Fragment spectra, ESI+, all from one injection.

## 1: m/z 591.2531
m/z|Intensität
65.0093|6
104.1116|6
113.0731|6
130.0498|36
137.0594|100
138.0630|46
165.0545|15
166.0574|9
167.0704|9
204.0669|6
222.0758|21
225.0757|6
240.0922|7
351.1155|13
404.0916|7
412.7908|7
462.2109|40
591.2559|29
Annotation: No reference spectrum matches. No confident formula. Precursor loses C5H7NO3 to 462.2109. By mass alone: 167.0704 C9H11O3+, 130.0498 C5H8NO3+. It comes off at 5.1 min.

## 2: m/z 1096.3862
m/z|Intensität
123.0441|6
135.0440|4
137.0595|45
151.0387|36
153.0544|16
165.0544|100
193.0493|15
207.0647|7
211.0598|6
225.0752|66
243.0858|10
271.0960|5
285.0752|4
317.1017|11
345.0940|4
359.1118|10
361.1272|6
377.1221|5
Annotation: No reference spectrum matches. No confident formula. By mass alone: 153.0544 C8H9O3+, 123.0441 C7H7O2+. It comes off at 5.4 min.

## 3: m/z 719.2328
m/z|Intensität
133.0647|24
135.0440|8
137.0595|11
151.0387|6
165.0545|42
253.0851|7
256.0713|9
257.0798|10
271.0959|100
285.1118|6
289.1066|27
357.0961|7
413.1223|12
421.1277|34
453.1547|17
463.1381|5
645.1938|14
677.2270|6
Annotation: Ion formula probably C38H39O14+. (p = 0.69). It comes off at 5.5 min.
Fragment ions: 645.1938 C35H33O12+ (C3H6O2 lost); 463.1381 C26H23O8+; 453.1547 C25H25O8+; 421.1277 C24H21O7+; 413.1223 C22H21O8+; 357.0961 C19H17O7+; 289.1066 C16H17O5+; 285.1118 C17H17O4+; 271.0959 C16H15O4+; 257.0798 C15H13O4+; 253.0851 C16H13O3+; 165.0545 C9H9O3+; 151.0387 C8H7O3+; 137.0595 C8H9O2+; 135.0440 C8H7O2+; 133.0647 C9H9O+

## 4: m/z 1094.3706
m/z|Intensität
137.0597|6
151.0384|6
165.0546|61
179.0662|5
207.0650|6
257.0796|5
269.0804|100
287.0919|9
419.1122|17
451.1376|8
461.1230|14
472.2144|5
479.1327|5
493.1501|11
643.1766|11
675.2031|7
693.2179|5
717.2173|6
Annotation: Likely formula C25H30O13 ([2M+NH4]+, ion C50H64NO26+). This ion alone may not settle the call. (p = 0.80). It comes off at 5.7 min.
Fragment ions: 717.2173 C38H37O14+; 693.2179 C36H37O14+; 493.1501 C27H25O9+; 479.1327 C26H23O9+; 461.1230 C26H21O8+; 451.1376 C25H23O8+; 419.1122 C24H19O7+; 287.0919 C16H15O5+; 269.0804 C16H13O4+; 257.0796 C15H13O4+; 207.0650 C11H11O4+; 165.0546 C9H9O3+; 151.0384 C8H7O3+; 137.0597 C8H9O2+

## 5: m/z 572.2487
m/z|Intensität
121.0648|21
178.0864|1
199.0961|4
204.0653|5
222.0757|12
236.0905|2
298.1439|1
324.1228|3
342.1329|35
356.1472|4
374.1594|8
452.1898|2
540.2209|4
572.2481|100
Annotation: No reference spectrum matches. Candidate ion formulas, none certain: C30H38NO10+ (100% of fragment height). If C30H38NO10+: fragments: 540.2209 C29H34NO9+, 452.1898 C22H30NO9+, 374.1594 C20H24NO6+, 342.1329 C19H20NO5+, 324.1228 C19H18NO4+, 298.1439 C18H20NO3+, 236.0905 C12H14NO4+, 222.0757 C11H12NO4+, 204.0653 C11H10NO3+, 199.0961 C10H15O4+, 178.0864 C10H12NO2+, 121.0648 C8H9O+. Precursor loses CH4O to 540.2209. It comes off at 5.1 min.

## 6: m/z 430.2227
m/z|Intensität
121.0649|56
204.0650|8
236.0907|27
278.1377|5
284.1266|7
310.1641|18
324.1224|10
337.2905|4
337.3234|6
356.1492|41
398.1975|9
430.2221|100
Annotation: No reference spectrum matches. Candidate ion formulas, none certain: C24H32NO6+ (75% of fragment height). If C24H32NO6+: main product ions: 356.1492 C20H22NO5+, 310.1641 C16H24NO5+, 284.1266 C17H18NO3+, 278.1377 C15H20NO4+, 236.0907 C12H14NO4+, 204.0650 C11H10NO3+, 121.0649 C8H9O+. It comes off at 5.6 min.

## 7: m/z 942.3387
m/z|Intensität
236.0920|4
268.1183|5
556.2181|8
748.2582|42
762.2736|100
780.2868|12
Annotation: Likely formula C23H26O10 ([2M+NH4]+, ion C46H56NO20+). This ion alone may not settle the call. (p = 0.78). It comes off at 5.1 min.
Fragment ions: 780.2868 C40H46NO15+; 762.2736 C40H44NO14+; 748.2582 C39H42NO14+; 556.2181 C29H34NO10+; 268.1183 C13H18NO5+; 236.0920 C12H14NO4+

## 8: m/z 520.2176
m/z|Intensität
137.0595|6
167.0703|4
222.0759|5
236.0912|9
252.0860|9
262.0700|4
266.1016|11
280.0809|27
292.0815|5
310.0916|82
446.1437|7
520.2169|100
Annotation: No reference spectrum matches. Candidate ion formulas, none certain: C26H34NO10+ (97% of fragment height). If C26H34NO10+: assigned ions: 446.1437 C22H24NO9+, 310.0916 C14H16NO7+, 292.0815 C14H14NO6+, 280.0809 C13H14NO6+, 266.1016 C13H16NO5+, 262.0700 C13H12NO5+, 252.0860 C12H14NO5+, 236.0912 C12H14NO4+, 222.0759 C11H12NO4+, 167.0703 C9H11O3+, 137.0595 C8H9O2+. It comes off at 5.3 min.

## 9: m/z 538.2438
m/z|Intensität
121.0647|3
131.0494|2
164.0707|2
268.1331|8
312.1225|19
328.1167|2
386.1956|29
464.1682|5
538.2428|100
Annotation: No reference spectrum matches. Candidate ion formulas, none certain: C30H36NO8+ (91% of fragment height). If C30H36NO8+: assigned ions: 464.1682 C26H26NO7+, 386.1956 C22H28NO5+, 328.1167 C18H18NO5+, 312.1225 C18H18NO4+, 268.1331 C17H18NO2+, 164.0707 C9H10NO2+, 131.0494 C9H7O+, 121.0647 C8H9O+. It comes off at 5.6 min.

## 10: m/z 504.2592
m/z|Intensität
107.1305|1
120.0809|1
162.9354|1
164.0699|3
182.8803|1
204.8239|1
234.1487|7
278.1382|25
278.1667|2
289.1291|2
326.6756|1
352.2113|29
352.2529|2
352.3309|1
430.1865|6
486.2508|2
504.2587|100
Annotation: Likely formula C27H37NO8 ([M+H]+, ion C27H38NO8+). (p = 0.70). It comes off at 5.4 min.
Fragment ions: 504.2587 C27H38NO8+ (precursor); 430.1865 C23H28NO7+ (C4H10O lost); 352.2113 C19H30NO5+; 278.1382 C15H20NO4+; 234.1487 C14H20NO2+; 164.0699 C9H10NO2+; 120.0809 C8H10N+

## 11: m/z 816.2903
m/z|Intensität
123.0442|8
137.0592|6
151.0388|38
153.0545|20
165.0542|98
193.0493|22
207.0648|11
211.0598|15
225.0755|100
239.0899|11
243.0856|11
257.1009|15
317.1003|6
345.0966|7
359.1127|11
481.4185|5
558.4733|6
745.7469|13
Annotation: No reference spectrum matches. No confident formula. By mass alone: 153.0545 C8H9O3+, 123.0442 C7H7O2+. It comes off at 4.9 min.

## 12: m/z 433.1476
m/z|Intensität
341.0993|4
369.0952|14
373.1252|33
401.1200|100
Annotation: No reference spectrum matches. Candidate ion formulas, none certain: C20H26NaO9+ (85% of fragment height). Precursor loses CH4O to 401.1200, C2H4O2 to 373.1252. It comes off at 5.5 min.

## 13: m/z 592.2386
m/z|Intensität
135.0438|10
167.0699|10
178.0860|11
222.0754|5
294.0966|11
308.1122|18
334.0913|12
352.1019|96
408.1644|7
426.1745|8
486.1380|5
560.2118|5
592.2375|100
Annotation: Ion formula probably C29H38NO12+. This scan alone may not settle the call. (p = 0.75). It comes off at 5.3 min.
Fragment ions: 592.2375 C29H38NO12+ (precursor); 560.2118 C28H34NO11+ (CH4O lost); 426.1745 C20H28NO9+; 408.1644 C20H26NO8+; 352.1019 C16H18NO8+; 334.0913 C16H16NO7+; 308.1122 C15H18NO6+; 294.0966 C14H16NO6+; 222.0754 C11H12NO4+; 178.0860 C10H12NO2+; 167.0699 C9H11O3+; 135.0438 C8H7O2+

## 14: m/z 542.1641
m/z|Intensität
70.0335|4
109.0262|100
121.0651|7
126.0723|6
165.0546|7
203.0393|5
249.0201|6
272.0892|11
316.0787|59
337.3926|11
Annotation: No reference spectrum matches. Candidate ion formulas, none certain: C25H29NNaO11+ (80% of fragment height). By mass alone: 121.0651 C8H9O+. It comes off at 5.7 min.

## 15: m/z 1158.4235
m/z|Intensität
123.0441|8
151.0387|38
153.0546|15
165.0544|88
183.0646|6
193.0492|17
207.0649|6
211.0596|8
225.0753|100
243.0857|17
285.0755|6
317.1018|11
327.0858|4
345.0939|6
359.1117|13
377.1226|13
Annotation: [2M+NH4]+ of C26H34O14; a weak lead is 2''-Methoxy-(S)-oleuropein, CC=C1C(OC2OC(CO)C(O)C(O)C2O)OC=C(C(=O)OC)C1CC(=O)OCC(OC)c1ccc(O)c(O)c1 or something close to it. This ion alone may not settle the call. (p = 0.55). It comes off at 5.0 min.
Fragment ions: 377.1226 C19H21O8+; 359.1117 C19H19O7+; 327.0858 C18H15O6+; 317.1018 C17H17O6+; 285.0755 C16H13O5+; 243.0857 C11H15O6+; 225.0753 C11H13O5+; 211.0596 C10H11O5+; 207.0649 C11H11O4+; 193.0492 C10H9O4+; 183.0646 C9H11O4+; 165.0544 C9H9O3+; 153.0546 C8H9O3+; 151.0387 C8H7O3+; 123.0441 C7H7O2+

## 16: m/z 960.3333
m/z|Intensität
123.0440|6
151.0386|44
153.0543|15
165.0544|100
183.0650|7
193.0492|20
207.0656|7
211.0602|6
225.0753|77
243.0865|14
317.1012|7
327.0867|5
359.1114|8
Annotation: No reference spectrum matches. No confident formula. By mass alone: 153.0543 C8H9O3+, 123.0440 C7H7O2+. It comes off at 5.0 min.

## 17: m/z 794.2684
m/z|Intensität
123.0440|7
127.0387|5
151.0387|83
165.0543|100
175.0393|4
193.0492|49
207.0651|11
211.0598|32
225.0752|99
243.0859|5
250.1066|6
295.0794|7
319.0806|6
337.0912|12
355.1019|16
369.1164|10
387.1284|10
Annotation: Likely formula C33H44O21 ([M+NH4]+, ion C33H48NO21+). (p = 0.77). It comes off at 4.7 min.
Fragment ions: 387.1284 C17H23O10+; 369.1164 C17H21O9+; 355.1019 C16H19O9+; 337.0912 C16H17O8+; 319.0806 C16H15O7+; 250.1066 C13H16NO4+; 243.0859 C11H15O6+; 225.0752 C11H13O5+; 211.0598 C10H11O5+; 207.0651 C11H11O4+; 193.0492 C10H9O4+; 175.0393 C10H7O3+; 165.0543 C9H9O3+; 151.0387 C8H7O3+; 127.0387 C6H7O3+; 123.0440 C7H7O2+

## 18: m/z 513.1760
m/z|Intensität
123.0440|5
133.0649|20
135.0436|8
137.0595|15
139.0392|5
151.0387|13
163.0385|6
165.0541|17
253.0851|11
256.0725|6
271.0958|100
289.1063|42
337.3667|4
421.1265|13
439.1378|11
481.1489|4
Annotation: Ion formula probably C27H29O10+. This scan alone may not settle the call. (p = 0.76). It comes off at 5.5 min.
Fragment ions: 481.1489 C26H25O9+ (CH4O lost); 439.1378 C24H23O8+ (C3H6O2 lost); 421.1265 C24H21O7+ (C3H8O3 lost); 289.1063 C16H17O5+; 271.0958 C16H15O4+; 253.0851 C16H13O3+; 165.0541 C9H9O3+; 163.0385 C9H7O3+; 151.0387 C8H7O3+; 139.0392 C7H7O3+; 137.0595 C8H9O2+; 135.0436 C8H7O2+; 133.0649 C9H9O+; 123.0440 C7H7O2+

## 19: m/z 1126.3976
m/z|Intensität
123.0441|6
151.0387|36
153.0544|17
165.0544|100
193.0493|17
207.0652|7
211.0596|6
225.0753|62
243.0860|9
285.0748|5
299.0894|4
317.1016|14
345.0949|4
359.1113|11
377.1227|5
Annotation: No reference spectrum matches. No confident formula. By mass alone: 153.0544 C8H9O3+, 123.0441 C7H7O2+. It comes off at 5.4 min.

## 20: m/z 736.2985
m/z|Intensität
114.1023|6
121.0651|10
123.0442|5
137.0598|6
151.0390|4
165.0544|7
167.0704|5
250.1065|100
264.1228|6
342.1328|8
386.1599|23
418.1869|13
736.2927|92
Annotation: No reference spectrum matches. No confident formula. By mass alone: 137.0598 C8H9O2+, 121.0651 C8H9O+, 114.1023 C5H12N3+. It comes off at 4.8 min.

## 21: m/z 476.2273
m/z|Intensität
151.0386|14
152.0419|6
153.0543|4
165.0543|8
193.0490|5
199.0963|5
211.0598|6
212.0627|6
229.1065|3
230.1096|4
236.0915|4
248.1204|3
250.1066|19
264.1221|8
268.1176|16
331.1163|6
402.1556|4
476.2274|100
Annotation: Ion formula probably C25H34NO8+. (p = 0.56). It comes off at 5.4 min.
Fragment ions: 476.2274 C25H34NO8+ (precursor); 402.1556 C21H24NO7+ (C4H10O lost); 331.1163 C18H19O6+; 268.1176 C13H18NO5+; 264.1221 C14H18NO4+; 250.1066 C13H16NO4+; 236.0915 C12H14NO4+; 230.1096 C18H14+•; 229.1065 C11H17O5+; 211.0598 C10H11O5+; 199.0963 C10H15O4+; 193.0490 C10H9O4+; 165.0543 C9H9O3+; 153.0543 C8H9O3+; 151.0386 C8H7O3+

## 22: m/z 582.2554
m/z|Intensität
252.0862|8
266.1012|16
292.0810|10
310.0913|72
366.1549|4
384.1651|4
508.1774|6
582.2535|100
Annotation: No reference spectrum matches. Candidate ion formulas, none certain: C28H40NO12+ (77% of fragment height). If C28H40NO12+: peaks explained: 384.1651 C18H26NO8+, 366.1549 C18H24NO7+, 310.0913 C14H16NO7+, 292.0810 C14H14NO6+, 266.1012 C13H16NO5+, 252.0862 C12H14NO5+. It comes off at 5.7 min.

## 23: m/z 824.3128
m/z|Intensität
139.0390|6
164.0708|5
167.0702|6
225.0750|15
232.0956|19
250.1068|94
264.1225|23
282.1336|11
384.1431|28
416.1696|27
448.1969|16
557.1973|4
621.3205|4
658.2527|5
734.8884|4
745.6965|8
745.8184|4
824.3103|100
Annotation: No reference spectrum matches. No confident formula. By mass alone: 167.0702 C9H11O3+, 139.0390 C7H7O3+. It comes off at 5.3 min.

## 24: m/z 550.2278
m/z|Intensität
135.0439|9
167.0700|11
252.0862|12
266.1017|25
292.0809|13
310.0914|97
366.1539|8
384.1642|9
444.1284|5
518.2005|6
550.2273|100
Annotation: Ion formula probably C27H36NO11+. This scan alone may not settle the call. (p = 0.77). It comes off at 5.3 min.
Fragment ions: 550.2273 C27H36NO11+ (precursor); 518.2005 C26H32NO10+ (CH4O lost); 384.1642 C18H26NO8+; 366.1539 C18H24NO7+; 310.0914 C14H16NO7+; 292.0809 C14H14NO6+; 266.1017 C13H16NO5+; 252.0862 C12H14NO5+; 167.0700 C9H11O3+; 135.0439 C8H7O2+

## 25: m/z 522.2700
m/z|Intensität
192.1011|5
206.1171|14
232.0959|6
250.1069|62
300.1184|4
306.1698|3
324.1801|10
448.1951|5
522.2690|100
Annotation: Ion formula probably C27H40NO9+. This scan alone may not settle the call. (p = 0.81). It comes off at 5.6 min.
Fragment ions: 522.2690 C27H40NO9+ (precursor); 448.1951 C23H30NO8+ (C4H10O lost); 324.1801 C17H26NO5+; 306.1698 C17H24NO4+; 250.1069 C13H16NO4+; 232.0959 C13H14NO3+; 206.1171 C12H16NO2+; 192.1011 C11H14NO2+

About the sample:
Species: Olea europaea
MS platform: Orbitrap Fusion
Study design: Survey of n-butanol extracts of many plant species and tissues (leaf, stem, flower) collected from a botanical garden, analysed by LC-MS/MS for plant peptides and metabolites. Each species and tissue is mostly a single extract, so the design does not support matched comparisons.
Setting: botanical garden, adult live plants
Material: stem
Data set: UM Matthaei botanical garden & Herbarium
Tags: Plant peptides
